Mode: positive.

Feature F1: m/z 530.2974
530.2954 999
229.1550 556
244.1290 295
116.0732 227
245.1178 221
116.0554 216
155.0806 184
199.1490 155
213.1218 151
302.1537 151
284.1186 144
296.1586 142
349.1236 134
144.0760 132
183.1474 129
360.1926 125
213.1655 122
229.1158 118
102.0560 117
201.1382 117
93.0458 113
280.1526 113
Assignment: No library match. Formula: undetermined. By mass alone: 102.0560 C4H8NO2+. Retention 3.8 min.

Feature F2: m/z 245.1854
245.1854 999 C12H25N2O3+ precursor
86.0968 360 C5H12N+
129.1033 131 C6H13N2O+
132.1019 80 C6H14NO2+
120.0825 56 C8H10N+
229.1131 34
130.0872 34 C6H12NO2+
226.1564 30
110.0729 29
201.0654 28
197.1200 26
106.0449 26
225.0992 24
205.0963 22
85.0881 22
173.1250 22
175.1239 22 C11H15N2+ (loss of CH10O3)
116.0706 21 C5H10NO2+
201.1264 21
234.1330 21
201.1370 21
118.0499 20 C4H8NO3+
Assignment: C12H25N2O3+; most likely C12H24N2O3 as [M+H]+. No structure assigned. Estimated probability 0.81. Retention 1.8 min.

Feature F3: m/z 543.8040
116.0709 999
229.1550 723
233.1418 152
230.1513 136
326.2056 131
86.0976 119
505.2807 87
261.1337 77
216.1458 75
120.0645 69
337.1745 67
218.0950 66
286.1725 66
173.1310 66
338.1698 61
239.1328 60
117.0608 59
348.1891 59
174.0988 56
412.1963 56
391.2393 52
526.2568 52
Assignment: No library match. Formula: undetermined. By mass alone: 120.0645 C4H10NO3+, 116.0709 C5H10NO2+, 86.0976 C5H12N+. Retention 4.1 min.

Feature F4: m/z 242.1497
225.1228 999 C11H17N2O3+ (loss of NH3)
242.1508 465 C11H20N3O3+ precursor
197.1288 362 C10H17N2O2+ (loss of CH3NO)
226.1225 135
215.1379 56 C10H19N2O3+ (loss of HCN)
86.0978 54 C5H12N+
129.1035 39
169.1287 31
198.1294 31
Assignment: [M+H]+ of C11H19N3O3; probably CC(C)CC1NC(=O)C(CCC(N)=O)NC1=O or a near isomer. Likely class: Carboxylic acids and derivatives. Estimated probability 0.71. Retention 1.7 min.
Chance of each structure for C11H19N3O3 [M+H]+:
- CC(C)CC1NC(=O)C(CCC(N)=O)NC1=O, p=71%
- something else, p=29%

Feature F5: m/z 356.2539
356.2526 999 C18H34N3O4+ precursor
243.1693 488 C12H23N2O3+
154.1584 174 C10H20N+
239.1767 98 C13H23N2O2+
211.1852 94
197.1687 90
244.1686 67 C16H22NO+
240.1778 36
212.1813 32
257.1797 29
155.1569 23
239.1499 22
197.1348 20
242.1162 18
154.1187 17
197.1164 16
237.1541 16
Assignment: C18H34N3O4+; most likely C18H33N3O4 as [M+H]+. No structure assigned. This scan alone may not settle the call. Estimated probability 0.75. Retention 3.2 min.

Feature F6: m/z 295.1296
295.1281 999 C14H19N2O5+ precursor
166.0867 600 C9H12NO2+
120.0796 218 C8H10N+
244.1691 183
86.0974 127 C5H12N+
186.0909 102 C12H12NO+
278.1009 102 C14H16NO5+ (loss of NH3)
293.1378 88
191.1183 78 C11H15N2O+
136.0739 65 C8H10NO+
130.0455 60
164.0916 60 C6H14NO4+
232.0977 58 C13H14NO3+ (loss of CH5NO2)
249.1119 57
129.1012 57 C6H13N2O+
187.1028 57
121.0883 55
233.0993 53
248.1101 50
220.0937 48
219.1109 47 C12H15N2O2+ (loss of C2H4O3)
226.1518 47
Assignment: [M+H]+ of C14H18N2O5; best candidate, uncertain: Glutamylphenylalanine, NC(CCC(=O)NC(Cc1ccccc1)C(=O)O)C(=O)O. Likely class: Carboxylic acids and derivatives. Estimated probability 0.58. Retention 1.7 min.
Chance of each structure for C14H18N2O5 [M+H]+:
- Glutamylphenylalanine, NC(CCC(=O)NC(Cc1ccccc1)C(=O)O)C(=O)O, p=58%
- 4-amino-4-[(1-carboxy-2-phenylethyl)carbamoyl]butanoic acid, NC(CCC(=O)O)C(=O)NC(Cc1ccccc1)C(=O)O, p=3%
- something else, p=39%

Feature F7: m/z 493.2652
493.2658 999 C24H37N4O7+ precursor
223.1426 766 C12H19N2O2+
279.1356 747 C14H19N2O4+
194.1159 743
376.1830 263 C19H26N3O5+
269.1426 261 C8H21N4O6+
251.1419 244 C18H19O+
475.2549 227 C24H35N4O6+ (loss of H2O)
229.1553 182 C11H21N2O3+
280.1330 177
215.1372 142 C10H19N2O3+
348.1907 135 C18H26N3O4+
447.2629 119 C23H35N4O5+ (loss of CH2O2)
224.1413 112
230.1577 91
136.0804 79
195.1112 79 C10H15N2O2+
490.2662 73
281.1382 68
490.2421 65
194.0846 64
377.1872 61
Assignment: C24H37N4O7+; most likely C24H36N4O7 as [M+H]+. No structure assigned. This scan alone may not settle the call. Estimated probability 0.80. Retention 4.0 min.

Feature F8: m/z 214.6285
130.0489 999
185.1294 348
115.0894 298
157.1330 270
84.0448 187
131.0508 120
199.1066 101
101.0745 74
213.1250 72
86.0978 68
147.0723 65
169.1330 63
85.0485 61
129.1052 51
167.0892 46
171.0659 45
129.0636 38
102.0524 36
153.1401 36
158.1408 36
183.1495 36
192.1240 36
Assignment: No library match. Formula: undetermined. Retention 1.6 min.

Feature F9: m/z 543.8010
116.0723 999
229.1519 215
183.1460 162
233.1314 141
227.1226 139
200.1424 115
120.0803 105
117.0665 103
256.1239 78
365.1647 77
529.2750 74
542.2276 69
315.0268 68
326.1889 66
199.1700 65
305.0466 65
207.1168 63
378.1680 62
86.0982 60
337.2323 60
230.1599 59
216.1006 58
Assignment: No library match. Formula: undetermined. By mass alone: 116.0723 C5H10NO2+, 86.0982 C5H12N+. Retention 4.2 min.

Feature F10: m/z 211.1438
211.1441 999 C11H19N2O2+ precursor
183.1475 205 C10H19N2O+ (loss of CO)
86.1007 96
194.1227 78
109.0628 74 C7H9O+
Assignment: C11H19N2O2+; most likely C11H18N2O2 as [M+H]+. No structure assigned. Estimated probability 0.78. Retention 3.8 min.
Chance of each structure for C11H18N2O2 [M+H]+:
- Cyclo(proline-leucine), CC(C)CC1NC(=O)C2CCCN2C1=O, p=18%
- something else, p=82%

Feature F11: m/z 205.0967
188.0694 999 C11H10NO2+ (loss of NH3)
205.0971 311 C11H13N2O2+ precursor
146.0597 234 C9H8NO+ (loss of C2H5NO)
128.1067 101
144.0880 100
145.0814 86
120.0669 85
155.0814 78 C7H11N2O2+ (loss of C4H2)
170.0607 52 C11H8NO+ (loss of H2O + NH3)
132.0822 51 C9H10N+ (loss of C2H3NO2)
102.0572 51
189.0713 46
84.0440 43 C4H6NO+
159.0560 42 C9H7N2O+ (loss of C2H6O)
110.0677 38
110.0970 37
130.0406 37
155.0590 35
162.0671 34
129.0690 34
163.1228 34
119.0727 33
Assignment: [M+H]+ of C11H12N2O2, probably Tryptophan, NC(Cc1c[nH]c2ccccc12)C(=O)O. Estimated probability 0.74. Retention 1.6 min.
Chance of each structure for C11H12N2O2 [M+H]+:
- Tryptophan, NC(Cc1c[nH]c2ccccc12)C(=O)O, p=74%
- 2-(1H-indol-3-ylmethylamino)acetic acid, O=C(O)CNCc1c[nH]c2ccccc12, p=3%
- something else, p=23%

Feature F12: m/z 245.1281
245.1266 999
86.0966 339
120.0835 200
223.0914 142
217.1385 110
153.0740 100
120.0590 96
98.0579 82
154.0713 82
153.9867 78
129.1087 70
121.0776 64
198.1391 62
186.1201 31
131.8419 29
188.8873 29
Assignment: Tentative composition C14H17N2O2+. Retention 2.8 min.

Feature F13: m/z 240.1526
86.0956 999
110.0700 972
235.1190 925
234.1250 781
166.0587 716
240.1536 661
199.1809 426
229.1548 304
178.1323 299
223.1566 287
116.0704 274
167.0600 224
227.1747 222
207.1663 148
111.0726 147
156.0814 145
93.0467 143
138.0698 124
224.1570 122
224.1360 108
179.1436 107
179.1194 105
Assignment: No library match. Formula: undetermined. By mass alone: 86.0956 C5H12N+. Retention 2.0 min.

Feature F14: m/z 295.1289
295.1293 999 C14H19N2O5+ precursor
166.0867 695 C9H12NO2+
120.0820 466 C8H10N+
182.0827 297 C9H12NO3+
86.0963 294 C5H12N+
187.1046 211
186.0939 126
278.1012 117 C14H16NO5+ (loss of NH3)
167.0783 114
90.0551 107 C3H8NO2+
136.0796 105
293.1193 98
247.0965 87
136.0672 86
244.1653 81
110.0715 75
293.1517 75
266.1506 71
129.0461 71 C8H5N2+
175.1232 71 C11H15N2+
288.2057 68
244.1468 68
Assignment: [M+H]+ of C14H18N2O5; best candidate, uncertain: Glutamylphenylalanine, NC(CCC(=O)NC(Cc1ccccc1)C(=O)O)C(=O)O. Likely class: Carboxylic acids and derivatives. Estimated probability 0.58. Retention 1.7 min.
Chance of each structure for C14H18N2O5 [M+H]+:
- Glutamylphenylalanine, NC(CCC(=O)NC(Cc1ccccc1)C(=O)O)C(=O)O, p=58%
- CC(=O)NC(CO)C(=O)NC(Cc1ccccc1)C(=O)O, p=10%
- Gaburedin A, O=C(O)CCCNC(=O)NC(Cc1ccccc1)C(=O)O, p=4%
- something else, p=28%

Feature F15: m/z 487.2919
487.2913 999 C26H39N4O5+ precursor
215.1392 646 C10H19N2O3+
273.1606 320 C16H21N2O2+
188.1435 315 C13H18N+
229.1488 216
374.2061 207 C20H28N3O4+
169.1346 141 C9H17N2O+
245.1660 139 C15H21N2O+
246.1648 129
257.1297 98
223.1089 97
116.0703 85 C5H10NO2+
326.1696 80 C15H24N3O5+
230.1183 71 C14H16NO2+
216.1361 58
189.1412 57
375.2063 55
272.1638 52 C17H22NO2+
275.1658 51
339.2032 51
166.0797 50
245.1383 49
Assignment: Tentative composition C26H39N4O5+. Estimated probability 0.75. Retention 3.7 min.

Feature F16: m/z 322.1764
247.1442 999 C14H19N2O2+ (loss of C2H5NO2)
322.1747 500 C16H24N3O4+ precursor
223.1106 470
219.1502 428 C13H19N2O+
120.0800 239 C8H10N+
248.1467 183
224.1065 92 C15H14NO+ (loss of CH10N2O3)
231.1221 85
86.0978 85 C5H12N+
185.1736 79
244.1302 64 C10H18N3O4+ (loss of C6H6)
84.0429 61 C4H6NO+
195.1146 57
302.1510 53
205.0951 47 C11H13N2O2+
303.1376 45
167.0917 42
203.0815 41 C11H11N2O2+
166.0843 38
320.1644 37
244.1566 36
173.1263 35
Assignment: Tentative composition C16H24N3O4+. Estimated probability 0.58. Retention 1.6 min.
Chance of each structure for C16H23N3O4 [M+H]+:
- Val-Phe-Gly, CC(C)C(N)C(=O)NC(Cc1ccccc1)C(=O)NCC(=O)O, p=21%
- Phe-Val-Gly, CC(C)C(NC(=O)C(N)Cc1ccccc1)C(=O)NCC(=O)O, p=15%
- CCCC(N)C(=O)NC(Cc1ccccc1)C(=O)NCC(=O)O (in silico), p=5%
- something else, p=59%

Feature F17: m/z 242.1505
225.1239 999 C11H17N2O3+ (loss of NH3)
242.1501 438 C11H20N3O3+ precursor
197.1281 364 C10H17N2O2+ (loss of CH3NO)
226.1284 79
129.0683 53 C10H9+
215.1441 38
198.1248 35
Assignment: Tentatively CC(C)CC1NC(=O)C(CCC(N)=O)NC1=O or a related isomer (C11H19N3O3, [M+H]+). Estimated probability 0.70. Retention 1.6 min.
Chance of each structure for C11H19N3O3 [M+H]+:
- CC(C)CC1NC(=O)C(CCC(N)=O)NC1=O, p=70%
- something else, p=30%

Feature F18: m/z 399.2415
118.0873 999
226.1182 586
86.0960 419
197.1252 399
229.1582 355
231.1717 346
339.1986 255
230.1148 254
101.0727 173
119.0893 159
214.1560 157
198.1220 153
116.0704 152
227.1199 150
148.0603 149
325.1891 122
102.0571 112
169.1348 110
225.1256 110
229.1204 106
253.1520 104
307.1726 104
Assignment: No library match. Formula: undetermined. By mass alone: 118.0873 C5H12NO2+, 116.0704 C5H10NO2+, 101.0727 C4H9N2O+, 86.0960 C5H12N+. Retention 3.2 min.

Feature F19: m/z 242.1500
225.1234 999 C11H17N2O3+ (loss of NH3)
197.1283 300 C10H17N2O2+ (loss of CH3NO)
242.1487 291 C11H20N3O3+ precursor
226.1301 93
129.0617 70
169.1322 44 C9H17N2O+ (loss of C2H3NO2)
147.0797 37
229.1514 37
198.1276 36
225.0612 34
84.0537 34
225.0878 34
195.1159 34
226.1034 33
Assignment: Tentatively CC(C)CC1NC(=O)C(CCC(N)=O)NC1=O or a related isomer (C11H19N3O3, [M+H]+). Likely class: Carboxylic acids and derivatives. Estimated probability 0.70. Retention 1.6 min.
Chance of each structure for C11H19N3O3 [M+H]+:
- CC(C)CC1NC(=O)C(CCC(N)=O)NC1=O, p=70%
- something else, p=30%

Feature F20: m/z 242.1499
225.1229 999 C11H17N2O3+ (loss of NH3)
197.1279 681 C10H17N2O2+ (loss of CH3NO)
242.1520 540 C11H20N3O3+ precursor
86.0961 130 C5H12N+
226.1159 116 C10H16N3O3+ (loss of CH4)
129.0698 63 C10H9+
147.0796 62 C10H11O+ (loss of CH9N3O2)
215.1329 52
164.1067 43 C10H14NO+ (loss of CH6N2O2)
211.0419 43
129.0916 42 C7H13O2+
130.0484 42 C5H8NO3+
118.0620 41 C3H8N3O2+
121.0667 41
186.0103 41
198.1254 39
129.0410 37
141.0604 37
233.1159 35
112.0893 35
167.1262 31
195.1288 31
Assignment: Tentatively CC(C)CC1NC(=O)C(CCC(N)=O)NC1=O or a related isomer (C11H19N3O3, [M+H]+). Estimated probability 0.68. Retention 1.5 min.
Chance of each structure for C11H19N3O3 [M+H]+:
- CC(C)CC1NC(=O)C(CCC(N)=O)NC1=O, p=68%
- something else, p=32%

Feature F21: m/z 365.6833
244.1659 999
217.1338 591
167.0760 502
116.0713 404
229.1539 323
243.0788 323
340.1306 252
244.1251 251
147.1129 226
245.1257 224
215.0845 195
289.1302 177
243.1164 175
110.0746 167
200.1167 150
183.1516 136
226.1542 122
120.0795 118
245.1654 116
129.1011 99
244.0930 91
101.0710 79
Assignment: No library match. Formula: undetermined. By mass alone: 116.0713 C5H10NO2+, 101.0710 C4H9N2O+. Retention 2.9 min.

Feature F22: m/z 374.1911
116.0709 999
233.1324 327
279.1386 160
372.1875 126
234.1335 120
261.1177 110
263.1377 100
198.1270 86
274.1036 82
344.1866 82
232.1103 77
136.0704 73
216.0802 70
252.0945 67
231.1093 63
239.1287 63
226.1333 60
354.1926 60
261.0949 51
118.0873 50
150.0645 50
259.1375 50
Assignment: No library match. Formula: undetermined. By mass alone: 118.0873 C5H12NO2+, 116.0709 C5H10NO2+. Retention 3.7 min.

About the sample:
Sample origin: Staphylococcus hominis
Instrument: maXis
Preparation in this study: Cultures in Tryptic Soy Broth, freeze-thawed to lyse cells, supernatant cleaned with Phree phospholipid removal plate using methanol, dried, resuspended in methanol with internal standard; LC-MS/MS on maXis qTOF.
Setting: healthy human skin isolate
Medium: Tryptic Soy Broth
Extract: methanol
Material: bacterial culture supernatant extract
Data set: Staphylococcus healthy skin isolates
